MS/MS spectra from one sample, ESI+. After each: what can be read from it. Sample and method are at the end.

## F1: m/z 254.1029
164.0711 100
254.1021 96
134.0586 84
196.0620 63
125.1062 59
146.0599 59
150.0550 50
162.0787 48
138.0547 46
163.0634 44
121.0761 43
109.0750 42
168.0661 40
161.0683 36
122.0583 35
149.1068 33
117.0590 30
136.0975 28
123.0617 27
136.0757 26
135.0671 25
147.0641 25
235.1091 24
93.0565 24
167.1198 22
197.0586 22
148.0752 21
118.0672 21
Ion formula probably C12H16NO5+. RT = 1.3 min

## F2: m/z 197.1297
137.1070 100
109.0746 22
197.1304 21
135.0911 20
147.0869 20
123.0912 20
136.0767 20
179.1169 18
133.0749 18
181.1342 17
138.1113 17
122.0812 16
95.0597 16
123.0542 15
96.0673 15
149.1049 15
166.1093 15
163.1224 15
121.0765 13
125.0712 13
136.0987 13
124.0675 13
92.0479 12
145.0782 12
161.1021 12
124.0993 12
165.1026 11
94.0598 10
Ion formula probably C10H17N2O2+. Estimated probability 0.54. RT = 1.0 min.
Fragment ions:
  95.0597 = C5H7N2+
  121.0765 = C7H9N2+ (C3H8O2 lost)
  123.0542 = C6H7N2O+ (C4H10O lost)
  123.0912 = C7H11N2+ (C3H6O2 lost)
  125.0712 = C6H9N2O+ (C4H8O lost)
  133.0749 = C8H9N2+ (C2H8O2 lost)
  135.0911 = C8H11N2+ (C2H6O2 lost)
  136.0767 = C8H10NO+ (C2H7NO lost)
  136.0987 = C8H12N2+•
  137.1070 = C8H13N2+ (C2H4O2 lost)
  165.1026 = C9H13N2O+ (CH4O lost)
  166.1093 = C9H14N2O+•
  179.1169 = C10H15N2O+ (H2O lost)
  197.1304 = C10H17N2O2+ (precursor)

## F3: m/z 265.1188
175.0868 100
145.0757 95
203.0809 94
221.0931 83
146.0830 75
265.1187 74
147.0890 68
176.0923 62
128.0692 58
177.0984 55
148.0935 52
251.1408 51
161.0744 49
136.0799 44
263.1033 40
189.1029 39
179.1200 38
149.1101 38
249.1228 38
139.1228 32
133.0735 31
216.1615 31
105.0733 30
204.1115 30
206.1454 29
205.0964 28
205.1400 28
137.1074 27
Likely formula C13H16N2O4 ([M+H]+, ion C13H17N2O4+). RT = 1.2 min

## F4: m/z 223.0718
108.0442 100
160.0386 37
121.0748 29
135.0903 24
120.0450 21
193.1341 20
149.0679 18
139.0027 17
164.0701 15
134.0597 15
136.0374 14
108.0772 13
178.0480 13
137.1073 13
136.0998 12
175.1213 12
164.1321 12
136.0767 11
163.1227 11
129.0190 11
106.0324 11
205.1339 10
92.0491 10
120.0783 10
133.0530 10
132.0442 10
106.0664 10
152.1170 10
Likely formula C10H10N2O4 ([M+H]+, ion C10H11N2O4+). Estimated probability 0.78. RT = 0.9 min.
Fragment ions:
  92.0491 = C6H6N+
  108.0442 = C6H6NO+
  120.0450 = C7H6NO+
  121.0748 = C7H9N2+
  129.0190 = C5H5O4+ (C5H6N2 lost)
  132.0442 = C8H6NO+ (C2H5NO3 lost)
  133.0530 = C8H7NO+•
  134.0597 = C8H8NO+ (C2H3NO3 lost)
  136.0767 = C8H10NO+ (C2HNO3 lost)
  160.0386 = C9H6NO2+ (CH5NO2 lost)
  164.0701 = C9H10NO2+ (CHNO2 lost)

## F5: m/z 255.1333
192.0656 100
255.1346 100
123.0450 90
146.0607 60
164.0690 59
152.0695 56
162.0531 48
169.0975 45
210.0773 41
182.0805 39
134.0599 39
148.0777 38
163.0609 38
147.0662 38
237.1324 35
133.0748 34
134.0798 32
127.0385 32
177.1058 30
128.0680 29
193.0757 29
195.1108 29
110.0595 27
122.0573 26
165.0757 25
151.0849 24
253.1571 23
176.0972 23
Ion formula probably C12H19N2O4+. Estimated probability 0.56. RT = 1.2 min.
Fragment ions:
  110.0595 = C6H8NO+
  123.0450 = C7H7O2+
  127.0385 = C6H7O3+
  133.0748 = C8H9N2+
  134.0599 = C8H8NO+
  146.0607 = C9H8NO+
  147.0662 = C6H11O4+
  152.0695 = C8H10NO2+
  169.0975 = C8H13N2O2+ (C4H6O2 lost)
  182.0805 = C9H12NO3+ (C3H7NO lost)
  192.0656 = C10H10NO3+ (C2H9NO lost)
  210.0773 = C10H12NO4+ (C2H7N lost)
  255.1346 = C12H19N2O4+ (precursor)

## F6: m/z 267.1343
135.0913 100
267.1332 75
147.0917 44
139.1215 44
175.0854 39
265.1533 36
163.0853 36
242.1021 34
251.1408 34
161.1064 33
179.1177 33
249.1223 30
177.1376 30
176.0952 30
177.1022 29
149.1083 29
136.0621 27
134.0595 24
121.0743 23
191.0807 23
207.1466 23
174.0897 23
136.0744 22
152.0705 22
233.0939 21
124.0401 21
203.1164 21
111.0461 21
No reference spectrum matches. Formula: undetermined. Losses from the precursor: H2O to 249.1223, C5H8O4 to 135.0913. By mass alone: 135.0913 C8H11N2+, 124.0401 C6H6NO2+. RT = 0.9 min

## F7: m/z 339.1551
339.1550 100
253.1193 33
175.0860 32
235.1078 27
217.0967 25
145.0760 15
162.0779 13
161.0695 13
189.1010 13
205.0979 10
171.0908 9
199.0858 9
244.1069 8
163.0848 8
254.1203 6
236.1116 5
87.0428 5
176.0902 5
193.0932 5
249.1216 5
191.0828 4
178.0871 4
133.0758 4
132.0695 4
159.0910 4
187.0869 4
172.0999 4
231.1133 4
Likely formula C16H22N2O6 ([M+H]+, ion C16H23N2O6+). Estimated probability 0.88. RT = 1.2 min.
Fragment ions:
  87.0428 = C4H7O2+
  133.0758 = C8H9N2+
  145.0760 = C9H9N2+
  159.0910 = C10H11N2+
  162.0779 = C9H10N2O+•
  171.0908 = C11H11N2+
  172.0999 = C11H12N2+•
  175.0860 = C10H11N2O+
  178.0871 = C10H12NO2+
  187.0869 = C11H11N2O+
  189.1010 = C11H13N2O+
  191.0828 = C10H11N2O2+
  205.0979 = C11H13N2O2+
  217.0967 = C12H13N2O2+
  231.1133 = C13H15N2O2+
  235.1078 = C12H15N2O3+
  244.1069 = C10H16N2O5+•
  249.1216 = C13H17N2O3+ (C3H6O3 lost)
  253.1193 = C12H17N2O4+ (C4H6O2 lost)
  339.1550 = C16H23N2O6+ (precursor)

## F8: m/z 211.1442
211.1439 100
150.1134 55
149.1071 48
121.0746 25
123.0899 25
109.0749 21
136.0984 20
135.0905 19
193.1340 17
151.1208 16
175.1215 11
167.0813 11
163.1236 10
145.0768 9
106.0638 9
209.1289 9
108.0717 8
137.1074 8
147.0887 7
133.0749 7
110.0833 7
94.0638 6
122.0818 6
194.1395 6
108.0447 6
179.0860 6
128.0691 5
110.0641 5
Likely formula C11H18N2O2 ([M+H]+, ion C11H19N2O2+). Estimated probability 0.89. RT = 0.9 min.
Fragment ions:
  106.0638 = C7H8N+
  108.0447 = C6H6NO+
  109.0749 = C6H9N2+
  133.0749 = C8H9N2+ (C3H10O2 lost)
  135.0905 = C8H11N2+ (C3H8O2 lost)
  136.0984 = C8H12N2+•
  137.1074 = C8H13N2+ (C3H6O2 lost)
  145.0768 = C9H9N2+ (C2H10O2 lost)
  149.1071 = C9H13N2+ (C2H6O2 lost)
  163.1236 = C10H15N2+ (CH4O2 lost)
  167.0813 = C8H11N2O2+ (C3H8 lost)
  193.1340 = C11H17N2O+ (H2O lost)
  211.1439 = C11H19N2O2+ (precursor)

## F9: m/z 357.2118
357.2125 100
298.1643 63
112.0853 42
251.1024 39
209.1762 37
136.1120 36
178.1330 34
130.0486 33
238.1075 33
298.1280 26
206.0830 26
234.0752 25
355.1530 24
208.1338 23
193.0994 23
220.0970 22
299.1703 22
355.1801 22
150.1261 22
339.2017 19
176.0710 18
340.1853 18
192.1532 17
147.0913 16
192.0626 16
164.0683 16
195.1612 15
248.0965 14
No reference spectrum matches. Formula: undetermined. Losses from the precursor: NH3 to 340.1853, H2O to 339.2017. By mass alone: 147.0913 C9H11N2+, 136.1120 C9H14N+. RT = 1.0 min

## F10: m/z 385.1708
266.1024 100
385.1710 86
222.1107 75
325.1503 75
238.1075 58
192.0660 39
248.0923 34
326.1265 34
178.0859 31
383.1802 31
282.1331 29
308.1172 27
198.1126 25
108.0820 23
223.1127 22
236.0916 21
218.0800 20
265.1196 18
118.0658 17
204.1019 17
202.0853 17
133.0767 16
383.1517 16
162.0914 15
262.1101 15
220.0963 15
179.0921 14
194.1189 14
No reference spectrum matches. Formula: undetermined. Losses from the precursor: C2H4O2 to 325.1503. By mass alone: 118.0658 C8H8N+. RT = 1.2 min

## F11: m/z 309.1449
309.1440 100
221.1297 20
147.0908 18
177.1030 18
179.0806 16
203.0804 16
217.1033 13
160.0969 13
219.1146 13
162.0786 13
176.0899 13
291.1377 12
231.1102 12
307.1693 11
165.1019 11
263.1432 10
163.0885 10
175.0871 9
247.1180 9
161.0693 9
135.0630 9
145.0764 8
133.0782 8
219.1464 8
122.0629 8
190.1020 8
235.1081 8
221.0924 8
Likely formula C15H20N2O5 ([M+H]+, ion C15H21N2O5+). Estimated probability 0.81. RT = 0.8 min.
Fragment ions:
  145.0764 = C9H9N2+
  147.0908 = C9H11N2+
  160.0969 = C7H14NO3+
  162.0786 = C9H10N2O+•
  165.1019 = C9H13N2O+
  175.0871 = C10H11N2O+
  177.1030 = C10H13N2O+
  179.0806 = C9H11N2O2+
  203.0804 = C11H11N2O2+
  221.0924 = C11H13N2O3+ (C4H8O2 lost)
  221.1297 = C12H17N2O2+ (C3H4O3 lost)
  235.1081 = C12H15N2O3+ (C3H6O2 lost)
  309.1440 = C15H21N2O5+ (precursor)

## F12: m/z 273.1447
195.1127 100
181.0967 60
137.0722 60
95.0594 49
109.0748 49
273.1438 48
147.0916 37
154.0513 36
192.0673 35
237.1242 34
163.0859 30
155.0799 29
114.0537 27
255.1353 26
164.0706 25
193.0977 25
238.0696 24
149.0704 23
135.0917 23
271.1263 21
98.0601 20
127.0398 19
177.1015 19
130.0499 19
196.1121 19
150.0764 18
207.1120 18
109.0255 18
Ion formula probably C12H21N2O5+. Estimated probability 0.57. RT = 0.9 min.
Fragment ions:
  95.0594 = C5H7N2+
  98.0601 = C5H8NO+
  109.0748 = C6H9N2+
  114.0537 = C5H8NO2+
  127.0398 = C6H7O3+
  130.0499 = C5H8NO3+
  135.0917 = C8H11N2+
  147.0916 = C9H11N2+
  149.0704 = C8H9N2O+
  150.0764 = C5H12NO4+
  154.0513 = C10H6N2+•
  163.0859 = C9H11N2O+
  164.0706 = C9H10NO2+
  177.1015 = C10H13N2O+ (C2H8O4 lost)
  181.0967 = C9H13N2O2+ (C3H8O3 lost)
  193.0977 = C10H13N2O2+ (C2H8O3 lost)
  195.1127 = C10H15N2O2+ (C2H6O3 lost)
  207.1120 = C11H15N2O2+ (CH6O3 lost)
  237.1242 = C12H17N2O3+ (2 H2O lost)
  255.1353 = C12H19N2O4+ (H2O lost)
  273.1438 = C12H21N2O5+ (precursor)

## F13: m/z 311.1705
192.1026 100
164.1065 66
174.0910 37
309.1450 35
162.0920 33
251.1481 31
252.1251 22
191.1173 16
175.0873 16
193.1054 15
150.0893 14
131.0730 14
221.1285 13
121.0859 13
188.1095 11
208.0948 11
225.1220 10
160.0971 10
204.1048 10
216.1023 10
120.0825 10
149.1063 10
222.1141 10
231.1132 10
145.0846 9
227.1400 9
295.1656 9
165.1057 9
Ion formula probably C14H23N4O4+. The call may need more than this one scan. Estimated probability 0.55. RT = 1.1 min.
Fragment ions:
  121.0859 = C5H13O3+
  131.0730 = C9H9N+•
  149.1063 = C9H13N2+
  160.0971 = C7H14NO3+
  162.0920 = C10H12NO+
  164.1065 = C10H14NO+
  174.0910 = C11H12NO+
  175.0873 = C10H11N2O+
  191.1173 = C11H15N2O+
  192.1026 = C11H14NO2+
  208.0948 = C9H12N4O2+•
  216.1023 = C13H14NO2+ (CH9N3O2 lost)
  221.1285 = C12H17N2O2+ (C2H6N2O2 lost)
  225.1220 = C11H17N2O3+ (C3H6N2O lost)
  227.1400 = C11H19N2O3+ (C3H4N2O lost)
  231.1132 = C13H15N2O2+ (CH8N2O2 lost)
  251.1481 = C12H19N4O2+ (C2H4O2 lost)

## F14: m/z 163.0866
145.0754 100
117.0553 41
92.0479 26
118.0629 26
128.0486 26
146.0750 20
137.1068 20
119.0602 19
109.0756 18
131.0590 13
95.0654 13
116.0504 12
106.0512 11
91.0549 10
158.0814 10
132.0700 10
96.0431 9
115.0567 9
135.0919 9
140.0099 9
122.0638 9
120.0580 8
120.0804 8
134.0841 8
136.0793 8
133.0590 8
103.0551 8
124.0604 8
Likely formula C9H10N2O ([M+H]+, ion C9H11N2O+). Estimated probability 0.87. RT = 1.2 min.
Fragment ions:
  91.0549 = C7H7+ (C2H4N2O lost)
  103.0551 = C8H7+ (CH4N2O lost)
  106.0512 = C6H6N2+•
  109.0756 = C6H9N2+ (C3H2O lost)
  116.0504 = C8H6N+ (CH5NO lost)
  119.0602 = C7H7N2+ (C2H4O lost)
  120.0804 = C8H10N+ (HNCO lost)
  128.0486 = C9H6N+ (H2O + NH3 lost)
  135.0919 = C8H11N2+ (CO lost)
  145.0754 = C9H9N2+ (H2O lost)

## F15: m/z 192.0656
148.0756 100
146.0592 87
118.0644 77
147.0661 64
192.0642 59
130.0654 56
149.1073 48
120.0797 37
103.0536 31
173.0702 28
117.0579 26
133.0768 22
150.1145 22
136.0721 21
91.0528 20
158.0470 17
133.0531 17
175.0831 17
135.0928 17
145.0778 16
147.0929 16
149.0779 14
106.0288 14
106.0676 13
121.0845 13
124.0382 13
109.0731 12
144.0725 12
Ion formula probably C10H10NO3+. This scan alone may not settle the call. RT = 1.2 min

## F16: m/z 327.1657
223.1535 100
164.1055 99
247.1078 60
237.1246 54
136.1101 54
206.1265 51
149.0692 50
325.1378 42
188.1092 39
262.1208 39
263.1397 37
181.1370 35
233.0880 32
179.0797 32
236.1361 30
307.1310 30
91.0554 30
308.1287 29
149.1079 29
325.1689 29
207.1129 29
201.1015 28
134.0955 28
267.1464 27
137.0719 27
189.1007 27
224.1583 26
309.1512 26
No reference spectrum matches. Ranked ion formulas (unconfirmed): C14H23N4O5+ (63% of fragment height). By mass alone: 91.0554 C7H7+. Often a marker: 91.0554 (benzyl or tropylium); isomers are possible. RT = 1.1 min

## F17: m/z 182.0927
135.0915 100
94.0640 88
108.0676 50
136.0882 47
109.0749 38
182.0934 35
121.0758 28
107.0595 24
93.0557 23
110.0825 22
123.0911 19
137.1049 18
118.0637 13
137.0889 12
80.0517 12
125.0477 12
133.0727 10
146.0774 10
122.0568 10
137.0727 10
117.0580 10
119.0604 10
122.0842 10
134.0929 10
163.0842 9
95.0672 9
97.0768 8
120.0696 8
Likely formula C8H11N3O2 ([M+H]+, ion C8H12N3O2+). Estimated probability 0.78. RT = 1.1 min.
Fragment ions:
  94.0640 = C6H8N+ (C2H4N2O2 lost)
  97.0768 = C5H9N2+ (C3H3NO2 lost)
  107.0595 = C6H7N2+ (C2H5NO2 lost)
  108.0676 = C6H8N2+•
  109.0749 = C6H9N2+ (C2H3NO2 lost)
  119.0604 = C7H7N2+ (CH5NO2 lost)
  121.0758 = C7H9N2+ (CH3NO2 lost)
  123.0911 = C7H11N2+ (CHNO2 lost)
  125.0477 = C6H7NO2+•
  182.0934 = C8H12N3O2+ (precursor)

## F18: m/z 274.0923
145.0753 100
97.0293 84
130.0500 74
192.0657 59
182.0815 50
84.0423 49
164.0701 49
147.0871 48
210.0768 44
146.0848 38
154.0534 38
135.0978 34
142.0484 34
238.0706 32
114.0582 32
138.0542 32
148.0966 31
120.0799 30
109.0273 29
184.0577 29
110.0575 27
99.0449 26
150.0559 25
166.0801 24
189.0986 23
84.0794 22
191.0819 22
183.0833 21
Ion formula probably C11H16NO7+. RT = 1.0 min

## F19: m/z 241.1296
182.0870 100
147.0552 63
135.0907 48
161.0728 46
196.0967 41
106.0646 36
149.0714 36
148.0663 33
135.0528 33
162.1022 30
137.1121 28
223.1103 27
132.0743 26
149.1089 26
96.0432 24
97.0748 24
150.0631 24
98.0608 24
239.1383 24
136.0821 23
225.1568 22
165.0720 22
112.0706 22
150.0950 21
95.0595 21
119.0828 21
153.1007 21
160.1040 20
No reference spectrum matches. Formula: undetermined. By mass alone: 106.0646 C7H8N+, 98.0608 C5H8NO+. RT = 0.8 min

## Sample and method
Organism: Solanum tuberosum
Instrument: maXis Impact
Preparation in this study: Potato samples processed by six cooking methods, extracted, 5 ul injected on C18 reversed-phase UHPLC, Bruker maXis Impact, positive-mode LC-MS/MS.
Material: potato tuber
Treatment: Chips
Flesh color: Red
Strain: All Red
Method: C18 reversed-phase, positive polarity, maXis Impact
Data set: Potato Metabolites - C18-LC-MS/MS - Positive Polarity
